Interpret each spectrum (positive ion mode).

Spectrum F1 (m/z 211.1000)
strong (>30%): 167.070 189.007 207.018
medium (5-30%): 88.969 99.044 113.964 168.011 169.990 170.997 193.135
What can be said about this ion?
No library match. No formula scored well. Eluted at 0.6 min.

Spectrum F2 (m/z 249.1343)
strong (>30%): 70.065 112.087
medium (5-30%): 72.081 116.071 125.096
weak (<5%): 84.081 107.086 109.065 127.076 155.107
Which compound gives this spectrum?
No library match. Candidate ion formulas, none certain: C12H17N4O2+ (score 0.50, explains 85%). By mass alone: 116.071 C5H10NO2+, 112.087 C5H10N3+, 72.081 C4H10N+, 70.065 C4H8N+. Often a marker: 70.065 (proline immonium); isomers are possible. Eluted at 0.6 min.

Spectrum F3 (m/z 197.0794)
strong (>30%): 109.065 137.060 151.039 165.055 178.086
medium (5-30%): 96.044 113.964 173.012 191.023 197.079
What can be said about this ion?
Ion formula probably C8H14NaO4+. This ion alone may not settle the call. Some main peaks are unassigned, so the spectrum may be mixed. Eluted at 0.5 min.

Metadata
Source: Homo sapiens
Instrument: Q Exactive
Extract: ethanol-water (9:1)
Clinical group: healthy
Material: feces
Method: C18 positive ESI, Q Exactive
Project: Amerindians UrbanizationGradient
Repository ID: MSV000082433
